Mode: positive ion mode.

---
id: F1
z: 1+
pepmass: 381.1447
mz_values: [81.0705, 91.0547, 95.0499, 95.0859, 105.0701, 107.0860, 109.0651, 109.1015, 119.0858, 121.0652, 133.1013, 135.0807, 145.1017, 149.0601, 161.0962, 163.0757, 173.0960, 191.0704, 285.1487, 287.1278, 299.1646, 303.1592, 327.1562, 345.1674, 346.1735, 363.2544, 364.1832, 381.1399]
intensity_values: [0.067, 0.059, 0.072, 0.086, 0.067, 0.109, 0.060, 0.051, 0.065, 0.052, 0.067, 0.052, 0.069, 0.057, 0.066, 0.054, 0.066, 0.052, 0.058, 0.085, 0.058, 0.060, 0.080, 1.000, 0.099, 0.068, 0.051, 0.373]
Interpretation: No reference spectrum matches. No formula scored well. By mass alone: 145.1017 C11H13+, 135.0807 C9H11O+, 133.1013 C10H13+, 121.0652 C8H9O+, 119.0858 C9H11+, 109.1015 C8H13+, 109.0651 C7H9O+, 107.0860 C8H11+, 105.0701 C8H9+, 95.0859 C7H11+, 91.0547 C7H7+, 81.0705 C6H9+. Retention 474 s.

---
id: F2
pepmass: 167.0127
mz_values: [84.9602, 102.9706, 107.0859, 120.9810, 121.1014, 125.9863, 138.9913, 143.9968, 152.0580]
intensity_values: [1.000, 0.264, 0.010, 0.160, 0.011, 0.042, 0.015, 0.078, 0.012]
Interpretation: Likely inorganic or metal-containing ion. Retention 469 s.

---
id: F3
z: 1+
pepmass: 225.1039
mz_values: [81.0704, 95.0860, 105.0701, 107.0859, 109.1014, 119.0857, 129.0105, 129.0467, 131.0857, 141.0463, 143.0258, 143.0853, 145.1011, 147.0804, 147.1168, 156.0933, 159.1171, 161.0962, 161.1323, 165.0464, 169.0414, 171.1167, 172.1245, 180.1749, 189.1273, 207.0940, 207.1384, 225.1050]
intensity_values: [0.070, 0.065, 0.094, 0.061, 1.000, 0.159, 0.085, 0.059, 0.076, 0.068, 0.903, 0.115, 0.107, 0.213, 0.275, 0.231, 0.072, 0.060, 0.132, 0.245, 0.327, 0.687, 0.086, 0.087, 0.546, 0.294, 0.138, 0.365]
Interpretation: Ion C13H18ClO+, likely [M+H]+ of C13H17ClO; structure open. Retention 492 s.
Peak assignments: 81.0704: C6H9+; 95.0860: C7H11+; 105.0701: C8H9+; 107.0859: C8H11+; 109.1014: C8H13+; 119.0857: C9H11+; 129.0105: C6H6ClO+; 129.0467: C7H10Cl+; 131.0857: C10H11+; 141.0463: C8H10Cl+; 143.0258: C7H8ClO+; 143.0853: C11H11+; 145.1011: C11H13+; 147.0804: C10H11O+; 147.1168: C11H15+; 159.1171: C12H15+; 161.0962: C11H13O+; 161.1323: C12H17+; 165.0464: C10H10Cl+; 169.0414: C9H10ClO+; 171.1167: C13H15+; 189.1273: C13H17O+; 207.0940: C13H16Cl+; 225.1050: C13H18ClO+ precursor

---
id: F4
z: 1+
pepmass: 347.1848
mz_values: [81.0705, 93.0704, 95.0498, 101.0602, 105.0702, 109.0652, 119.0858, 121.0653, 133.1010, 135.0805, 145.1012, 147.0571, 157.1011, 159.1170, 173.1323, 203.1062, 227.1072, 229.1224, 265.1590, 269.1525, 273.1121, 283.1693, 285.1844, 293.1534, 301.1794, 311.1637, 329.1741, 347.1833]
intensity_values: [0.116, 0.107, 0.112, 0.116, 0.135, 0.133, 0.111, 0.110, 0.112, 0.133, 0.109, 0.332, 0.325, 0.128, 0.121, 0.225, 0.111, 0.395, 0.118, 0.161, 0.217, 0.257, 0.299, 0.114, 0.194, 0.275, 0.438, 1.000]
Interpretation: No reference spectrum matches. No formula scored well. Precursor loses H2O to 329.1741, 2 H2O to 311.1637, CH2O2 to 301.1794, CH2O2 + H2O to 283.1693. By mass alone: 173.1323 C13H17+, 159.1170 C12H15+, 157.1011 C12H13+, 145.1012 C11H13+, 135.0805 C9H11O+, 133.1010 C10H13+, 121.0653 C8H9O+, 119.0858 C9H11+, 109.0652 C7H9O+, 105.0702 C8H9+, 101.0602 C5H9O2+, 95.0498 C6H7O+, 93.0704 C7H9+, 81.0705 C6H9+. Retention 477 s.

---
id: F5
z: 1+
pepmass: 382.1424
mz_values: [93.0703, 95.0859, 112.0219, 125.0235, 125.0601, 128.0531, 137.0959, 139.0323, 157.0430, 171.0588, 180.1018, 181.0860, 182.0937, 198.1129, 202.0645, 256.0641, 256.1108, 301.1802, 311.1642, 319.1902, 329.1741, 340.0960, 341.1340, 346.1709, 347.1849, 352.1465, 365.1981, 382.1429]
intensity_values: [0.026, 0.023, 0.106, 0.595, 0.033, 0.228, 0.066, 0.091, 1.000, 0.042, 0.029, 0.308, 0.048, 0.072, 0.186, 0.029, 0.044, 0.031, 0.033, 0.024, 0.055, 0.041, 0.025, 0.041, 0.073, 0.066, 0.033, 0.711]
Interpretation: [M+H]+ of C17H23N3O5S; a weak lead is CCCC(NC(=O)C1(C)CSC(C(C)=NO)=N1)c1cc(OC)cc(=O)o1 or something close to it. Retention 470 s.
Possible structures for C17H23N3O5S [M+H]+ (probability): CCCC(NC(=O)C1(C)CSC(C(C)=NO)=N1)c1cc(OC)cc(=O)o1, p=37%; CCCC(NC(=O)C1CSC(C(C)=NOC)=N1)c1cc(OC)cc(=O)o1, p=3%; other, p=60%
Peak assignments: 112.0219: C5H6NS+; 125.0235: C6H5O3+; 128.0531: C6H10NS+; 137.0959: C9H13O+; 139.0323: C6H7N2S+; 157.0430: C6H9N2OS+; 171.0588: C7H11N2OS+; 181.0860: C10H13O3+; 198.1129: C10H16NO3+; 256.1108: C11H18N3O2S+; 340.0960: C14H18N3O5S+; 382.1429: C17H24N3O5S+ precursor

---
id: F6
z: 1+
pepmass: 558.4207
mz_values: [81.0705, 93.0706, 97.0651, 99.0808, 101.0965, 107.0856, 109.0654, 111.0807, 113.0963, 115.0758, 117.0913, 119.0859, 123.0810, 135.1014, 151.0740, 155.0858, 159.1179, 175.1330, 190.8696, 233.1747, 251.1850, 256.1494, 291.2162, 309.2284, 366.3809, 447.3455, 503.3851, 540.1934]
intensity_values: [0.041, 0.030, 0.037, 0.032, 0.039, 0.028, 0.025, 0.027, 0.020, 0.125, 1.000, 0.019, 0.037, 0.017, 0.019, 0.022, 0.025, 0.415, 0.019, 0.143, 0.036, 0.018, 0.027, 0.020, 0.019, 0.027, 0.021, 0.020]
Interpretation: [M+NH4]+ of C27H56O10; best candidate, uncertain: PPG (9), CC(O)COC(C)COC(C)COC(C)COC(C)COC(C)COC(C)COC(C)COC(C)CO. Likely class: Organooxygen compounds. Retention 503 s.
Possible structures for C27H56O10 [M+NH4]+ (probability): PPG (9), CC(O)COC(C)COC(C)COC(C)COC(C)COC(C)COC(C)COC(C)COC(C)CO, p=66%; other, p=34%
Peak assignments: 81.0705: C6H9+; 115.0758: C6H11O2+; 117.0913: C6H13O2+; 175.1330: C9H19O3+; 233.1747: C12H25O4+

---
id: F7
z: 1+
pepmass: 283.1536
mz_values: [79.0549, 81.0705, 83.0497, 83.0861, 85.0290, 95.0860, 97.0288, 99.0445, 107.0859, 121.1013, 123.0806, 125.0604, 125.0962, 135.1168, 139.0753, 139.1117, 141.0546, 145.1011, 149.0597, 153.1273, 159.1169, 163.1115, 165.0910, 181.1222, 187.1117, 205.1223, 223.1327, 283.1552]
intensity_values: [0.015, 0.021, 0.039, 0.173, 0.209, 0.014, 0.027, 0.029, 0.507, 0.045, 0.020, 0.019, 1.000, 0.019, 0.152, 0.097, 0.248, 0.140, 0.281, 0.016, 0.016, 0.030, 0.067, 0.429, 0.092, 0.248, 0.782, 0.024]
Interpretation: Ion C15H23O5+, likely [M+H]+ of C15H22O5; structure open. Retention 472 s.
Peak assignments: 83.0861: C6H11+; 85.0290: C4H5O2+; 107.0859: C8H11+; 121.1013: C9H13+; 125.0962: C8H13O+; 139.0753: C8H11O2+; 139.1117: C9H15O+; 141.0546: C7H9O3+; 145.1011: C11H13+; 149.0597: C9H9O2+; 165.0910: C10H13O2+; 181.1222: C11H17O2+; 187.1117: C13H15O+; 205.1223: C13H17O2+; 223.1327: C13H19O3+; 283.1552: C15H23O5+ precursor

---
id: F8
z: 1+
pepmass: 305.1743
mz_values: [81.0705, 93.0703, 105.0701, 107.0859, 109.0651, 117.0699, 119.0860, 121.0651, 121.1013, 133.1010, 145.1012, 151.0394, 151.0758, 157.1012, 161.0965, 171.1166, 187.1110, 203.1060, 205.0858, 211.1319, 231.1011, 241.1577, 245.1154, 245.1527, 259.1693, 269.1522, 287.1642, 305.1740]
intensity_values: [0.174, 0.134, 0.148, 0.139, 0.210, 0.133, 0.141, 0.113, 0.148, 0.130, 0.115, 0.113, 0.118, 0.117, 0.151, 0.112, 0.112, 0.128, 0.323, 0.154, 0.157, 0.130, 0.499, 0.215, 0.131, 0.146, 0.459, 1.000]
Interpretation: Composition C18H25O4+; not identified further. Retention 469 s.
Peak assignments: 81.0705: C6H9+; 93.0703: C7H9+; 105.0701: C8H9+; 107.0859: C8H11+; 109.0651: C7H9O+; 117.0699: C9H9+; 119.0860: C9H11+; 121.0651: C8H9O+; 121.1013: C9H13+; 133.1010: C10H13+; 145.1012: C11H13+; 151.0394: C8H7O3+; 151.0758: C9H11O2+; 157.1012: C12H13+; 161.0965: C11H13O+; 171.1166: C13H15+; 203.1060: C13H15O2+; 205.0858: C12H13O3+; 231.1011: C14H15O3+; 259.1693: C17H23O2+; 287.1642: C18H23O3+; 305.1740: C18H25O4+ precursor

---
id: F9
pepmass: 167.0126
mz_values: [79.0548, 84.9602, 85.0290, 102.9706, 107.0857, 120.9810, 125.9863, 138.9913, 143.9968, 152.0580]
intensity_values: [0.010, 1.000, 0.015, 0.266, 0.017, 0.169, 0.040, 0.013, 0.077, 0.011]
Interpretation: Likely inorganic or metal-containing ion. Retention 493 s.

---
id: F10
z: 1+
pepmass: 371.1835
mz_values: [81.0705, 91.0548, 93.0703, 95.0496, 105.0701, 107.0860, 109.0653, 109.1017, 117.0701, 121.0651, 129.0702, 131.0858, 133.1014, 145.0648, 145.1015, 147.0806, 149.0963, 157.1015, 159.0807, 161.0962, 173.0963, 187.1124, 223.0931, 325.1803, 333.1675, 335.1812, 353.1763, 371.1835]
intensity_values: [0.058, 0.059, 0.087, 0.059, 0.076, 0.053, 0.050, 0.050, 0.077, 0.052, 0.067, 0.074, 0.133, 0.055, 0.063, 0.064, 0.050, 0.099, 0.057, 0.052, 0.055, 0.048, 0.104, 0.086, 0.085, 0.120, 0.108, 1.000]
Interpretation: Best ion formula, uncertain: C20H28NaO5+. Retention 488 s.
Peak assignments: 81.0705: C6H9+; 91.0548: C7H7+; 93.0703: C7H9+; 95.0496: C6H7O+; 105.0701: C8H9+; 107.0860: C8H11+; 109.0653: C7H9O+; 109.1017: C8H13+; 117.0701: C9H9+; 121.0651: C8H9O+; 129.0702: C10H9+; 131.0858: C10H11+; 133.1014: C10H13+; 145.0648: C10H9O+; 145.1015: C11H13+; 147.0806: C10H11O+; 149.0963: C10H13O+; 157.1015: C12H13+; 159.0807: C11H11O+; 161.0962: C11H13O+; 173.0963: C12H13O+; 187.1124: C13H15O+; 333.1675: C17H26NaO5+; 371.1835: C20H28NaO5+ precursor

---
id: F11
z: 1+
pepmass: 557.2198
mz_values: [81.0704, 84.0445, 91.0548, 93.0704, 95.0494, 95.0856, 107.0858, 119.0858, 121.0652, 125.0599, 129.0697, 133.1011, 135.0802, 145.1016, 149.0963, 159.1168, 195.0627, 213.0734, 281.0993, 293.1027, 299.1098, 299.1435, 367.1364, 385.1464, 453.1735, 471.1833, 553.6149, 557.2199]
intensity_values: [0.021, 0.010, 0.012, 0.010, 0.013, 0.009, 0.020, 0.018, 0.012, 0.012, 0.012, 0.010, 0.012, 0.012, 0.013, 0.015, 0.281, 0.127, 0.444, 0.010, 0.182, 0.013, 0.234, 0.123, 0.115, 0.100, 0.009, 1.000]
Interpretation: Likely CC(O)CC(=O)OC(C)CC(=O)OC(C)CC(=O)OC(C)CC(=O)OC(C)CC(=O)OC(C)CC(=O)O (C24H38O13, [M+Na]+). Likely class: Carboxylic acids and derivatives. Retention 479 s.
Possible structures for C24H38O13 [M+Na]+ (probability): CC(O)CC(=O)OC(C)CC(=O)OC(C)CC(=O)OC(C)CC(=O)OC(C)CC(=O)OC(C)CC(=O)O, p=79%; other, p=21%
Peak assignments: 81.0704: C6H9+; 107.0858: C8H11+; 119.0858: C9H11+; 195.0627: C8H12NaO4+; 213.0734: C8H14NaO5+; 281.0993: C12H18NaO6+; 299.1098: C12H20NaO7+; 367.1364: C16H24NaO8+; 385.1464: C16H26NaO9+; 453.1735: C20H30NaO10+; 471.1833: C20H32NaO11+; 557.2199: C24H38NaO13+ precursor

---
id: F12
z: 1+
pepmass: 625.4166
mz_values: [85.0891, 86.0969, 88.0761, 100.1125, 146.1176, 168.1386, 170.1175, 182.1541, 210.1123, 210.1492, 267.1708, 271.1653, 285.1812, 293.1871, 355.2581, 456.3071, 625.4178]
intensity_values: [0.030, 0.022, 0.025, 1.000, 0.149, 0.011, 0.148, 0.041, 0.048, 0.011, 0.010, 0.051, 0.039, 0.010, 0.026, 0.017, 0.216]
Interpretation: Best ion formula, uncertain: C32H57N4O8+. Retention 476 s.
Peak assignments: 100.1125: C6H14N+; 146.1176: C7H16NO2+; 170.1175: C9H16NO2+; 182.1541: C11H20NO+; 210.1123: C11H16NO3+; 271.1653: C13H23N2O4+; 625.4178: C32H57N4O8+ precursor

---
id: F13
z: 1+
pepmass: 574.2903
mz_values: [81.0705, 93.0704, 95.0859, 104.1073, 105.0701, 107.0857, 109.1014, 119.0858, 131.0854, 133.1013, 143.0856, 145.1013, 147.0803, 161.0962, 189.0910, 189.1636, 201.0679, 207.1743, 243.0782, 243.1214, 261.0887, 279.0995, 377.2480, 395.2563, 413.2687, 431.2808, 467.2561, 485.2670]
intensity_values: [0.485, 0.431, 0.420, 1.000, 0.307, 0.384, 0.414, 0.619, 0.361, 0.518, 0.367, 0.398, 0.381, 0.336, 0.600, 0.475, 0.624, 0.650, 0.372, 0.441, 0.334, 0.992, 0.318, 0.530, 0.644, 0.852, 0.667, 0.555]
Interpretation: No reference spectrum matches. Tentative formulas, best first: C29H46NNaO7P+, score 0.10. By mass alone: 145.1013 C11H13+, 143.0856 C11H11+, 133.1013 C10H13+, 131.0854 C10H11+, 119.0858 C9H11+, 109.1014 C8H13+, 107.0857 C8H11+, 105.0701 C8H9+, 104.1073 C5H14NO+, 95.0859 C7H11+, 93.0704 C7H9+, 81.0705 C6H9+. Retention 493 s.

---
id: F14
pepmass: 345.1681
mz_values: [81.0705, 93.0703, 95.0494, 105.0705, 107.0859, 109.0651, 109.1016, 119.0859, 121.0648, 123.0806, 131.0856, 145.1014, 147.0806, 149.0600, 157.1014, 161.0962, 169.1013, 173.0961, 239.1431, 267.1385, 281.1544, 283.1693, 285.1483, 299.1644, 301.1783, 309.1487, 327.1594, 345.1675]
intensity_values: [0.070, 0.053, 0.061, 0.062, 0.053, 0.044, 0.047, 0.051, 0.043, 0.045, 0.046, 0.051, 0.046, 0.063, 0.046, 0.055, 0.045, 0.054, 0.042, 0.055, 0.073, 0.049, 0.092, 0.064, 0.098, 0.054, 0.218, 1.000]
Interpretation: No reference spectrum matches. No formula scored well. Precursor loses H2O to 327.1594, CO2 to 301.1783, CH2O2 to 299.1644, C2H4O2 to 285.1483. By mass alone: 169.1013 C13H13+, 157.1014 C12H13+, 145.1014 C11H13+, 131.0856 C10H11+, 123.0806 C8H11O+, 121.0648 C8H9O+, 119.0859 C9H11+, 109.1016 C8H13+, 109.0651 C7H9O+, 107.0859 C8H11+, 105.0705 C8H9+, 95.0494 C6H7O+, 93.0703 C7H9+, 81.0705 C6H9+. Retention 475 s.

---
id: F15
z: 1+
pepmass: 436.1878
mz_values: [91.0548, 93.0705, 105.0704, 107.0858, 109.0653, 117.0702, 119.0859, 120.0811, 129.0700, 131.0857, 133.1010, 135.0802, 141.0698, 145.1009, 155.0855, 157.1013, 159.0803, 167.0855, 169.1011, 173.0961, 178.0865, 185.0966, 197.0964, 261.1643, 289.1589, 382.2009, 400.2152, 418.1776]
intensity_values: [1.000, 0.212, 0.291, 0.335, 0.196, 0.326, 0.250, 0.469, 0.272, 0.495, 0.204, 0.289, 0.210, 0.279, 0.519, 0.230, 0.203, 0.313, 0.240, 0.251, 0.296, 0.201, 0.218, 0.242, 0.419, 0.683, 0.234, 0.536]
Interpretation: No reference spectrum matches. Tentative formulas, best first: C23H31ClNO5+, score 0.21. Precursor loses H2O to 418.1776. By mass alone: 169.1011 C13H13+, 157.1013 C12H13+, 155.0855 C12H11+, 145.1009 C11H13+, 141.0698 C11H9+, 135.0802 C9H11O+, 133.1010 C10H13+, 131.0857 C10H11+, 129.0700 C10H9+, 120.0811 C8H10N+, 119.0859 C9H11+, 117.0702 C9H9+, 109.0653 C7H9O+, 107.0858 C8H11+, 105.0704 C8H9+, 93.0705 C7H9+, 91.0548 C7H7+. Retention 497 s.

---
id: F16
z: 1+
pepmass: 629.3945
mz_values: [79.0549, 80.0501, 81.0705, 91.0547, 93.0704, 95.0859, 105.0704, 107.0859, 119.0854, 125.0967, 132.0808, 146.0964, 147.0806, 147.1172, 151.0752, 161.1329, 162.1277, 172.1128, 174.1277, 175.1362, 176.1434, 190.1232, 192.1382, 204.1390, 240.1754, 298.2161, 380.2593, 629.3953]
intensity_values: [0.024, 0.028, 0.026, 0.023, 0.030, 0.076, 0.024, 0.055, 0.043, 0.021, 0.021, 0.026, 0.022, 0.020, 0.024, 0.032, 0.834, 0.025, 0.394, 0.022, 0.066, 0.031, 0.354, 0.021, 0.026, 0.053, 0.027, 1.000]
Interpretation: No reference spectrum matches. Tentative formulas, best first: C39H53N2O5+, score 0.45. By mass alone: 174.1277 C12H16N+, 162.1277 C11H16N+, 119.0854 C9H11+, 107.0859 C8H11+, 95.0859 C7H11+. Retention 494 s.

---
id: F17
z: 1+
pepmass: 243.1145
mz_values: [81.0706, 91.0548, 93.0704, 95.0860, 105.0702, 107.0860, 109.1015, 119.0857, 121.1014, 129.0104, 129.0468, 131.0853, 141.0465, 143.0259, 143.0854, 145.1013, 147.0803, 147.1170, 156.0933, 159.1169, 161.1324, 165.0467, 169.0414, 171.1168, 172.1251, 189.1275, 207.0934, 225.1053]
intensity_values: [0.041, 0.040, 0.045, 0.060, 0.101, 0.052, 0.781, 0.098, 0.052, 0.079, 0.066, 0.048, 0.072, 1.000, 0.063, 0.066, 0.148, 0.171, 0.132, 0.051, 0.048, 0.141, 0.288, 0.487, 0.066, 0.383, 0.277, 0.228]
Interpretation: Ion C13H20ClO2+, likely [M+H]+ of C13H19ClO2; structure open. Retention 489 s.
Peak assignments: 81.0706: C6H9+; 91.0548: C7H7+; 93.0704: C7H9+; 95.0860: C7H11+; 105.0702: C8H9+; 107.0860: C8H11+; 109.1015: C8H13+; 119.0857: C9H11+; 121.1014: C9H13+; 129.0104: C6H6ClO+; 129.0468: C7H10Cl+; 131.0853: C10H11+; 141.0465: C8H10Cl+; 143.0259: C7H8ClO+; 143.0854: C11H11+; 145.1013: C11H13+; 147.0803: C10H11O+; 147.1170: C11H15+; 159.1169: C12H15+; 161.1324: C12H17+; 165.0467: C10H10Cl+; 169.0414: C9H10ClO+; 171.1168: C13H15+; 189.1275: C13H17O+; 207.0934: C13H16Cl+; 225.1053: C13H18ClO+

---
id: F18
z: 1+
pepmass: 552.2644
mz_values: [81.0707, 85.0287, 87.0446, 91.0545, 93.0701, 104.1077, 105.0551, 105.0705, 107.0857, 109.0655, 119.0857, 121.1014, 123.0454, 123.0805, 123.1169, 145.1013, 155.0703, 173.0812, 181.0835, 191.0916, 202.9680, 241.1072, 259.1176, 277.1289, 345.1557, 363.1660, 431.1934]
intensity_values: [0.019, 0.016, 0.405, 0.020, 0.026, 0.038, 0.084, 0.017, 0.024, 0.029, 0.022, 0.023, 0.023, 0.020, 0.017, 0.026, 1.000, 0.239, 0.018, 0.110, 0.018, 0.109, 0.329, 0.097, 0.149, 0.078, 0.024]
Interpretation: Likely CC(O)CC(=O)OC(C)CC(=O)OC(C)CC(=O)OC(C)CC(=O)OC(C)CC(=O)OC(C)CC(=O)O (C24H38O13, [M+NH4]+). Likely class: Carboxylic acids and derivatives. Retention 480 s.
Possible structures for C24H38O13 [M+NH4]+ (probability): CC(O)CC(=O)OC(C)CC(=O)OC(C)CC(=O)OC(C)CC(=O)OC(C)CC(=O)OC(C)CC(=O)O, p=76%; other, p=24%
Peak assignments: 87.0446: C4H7O2+; 105.0551: C4H9O3+; 155.0703: C8H11O3+; 173.0812: C8H13O4+; 191.0916: C8H15O5+; 241.1072: C12H17O5+; 259.1176: C12H19O6+; 277.1289: C12H21O7+; 345.1557: C16H25O8+; 363.1660: C16H27O9+

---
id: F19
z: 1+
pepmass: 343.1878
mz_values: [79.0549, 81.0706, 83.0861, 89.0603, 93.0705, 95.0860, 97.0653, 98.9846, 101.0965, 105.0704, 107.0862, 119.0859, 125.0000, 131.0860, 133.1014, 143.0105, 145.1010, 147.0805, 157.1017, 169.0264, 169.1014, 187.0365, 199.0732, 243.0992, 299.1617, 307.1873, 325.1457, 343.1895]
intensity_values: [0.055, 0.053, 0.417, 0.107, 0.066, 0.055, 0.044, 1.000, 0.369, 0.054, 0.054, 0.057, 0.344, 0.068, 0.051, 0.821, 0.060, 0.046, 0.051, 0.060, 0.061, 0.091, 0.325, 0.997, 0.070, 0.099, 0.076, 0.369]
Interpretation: [M+H]+ of C14H31O7P; best candidate, uncertain: bis(2-butoxyethyl) 2-hydroxyethyl phosphate, CCCCOCCOP(=O)(OCCO)OCCOCCCC. Likely class: Organic phosphoric acids and derivatives. Retention 484 s.
Possible structures for C14H31O7P [M+H]+ (probability): bis(2-butoxyethyl) 2-hydroxyethyl phosphate, CCCCOCCOP(=O)(OCCO)OCCOCCCC, p=61%; CCCCOCCOCCOP(=O)(O)OCCOCCCC (in silico), p=5%; other, p=34%
Peak assignments: 79.0549: C6H7+; 81.0706: C6H9+; 83.0861: C6H11+; 89.0603: C4H9O2+; 93.0705: C7H9+; 95.0860: C7H11+; 97.0653: C6H9O+; 98.9846: H4O4P+; 101.0965: C6H13O+; 105.0704: C8H9+; 107.0862: C8H11+; 119.0859: C9H11+; 125.0000: C2H6O4P+; 131.0860: C10H11+; 133.1014: C10H13+; 143.0105: C2H8O5P+; 145.1010: C11H13+; 147.0805: C10H11O+; 157.1017: C12H13+; 169.0264: C4H10O5P+; 169.1014: C13H13+; 187.0365: C4H12O6P+; 199.0732: C6H16O5P+; 243.0992: C8H20O6P+; 299.1617: C12H28O6P+; 343.1895: C14H32O7P+ precursor

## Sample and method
Source given for the study: environmental samples
Mass spectrometer: Q Exactive
Extract: PPL solid-phase extraction
Method: positive mode
Material: seawater dissolved organic matter
Study: Environmental Metabolomics from California Redtide April/May 2020
Accession: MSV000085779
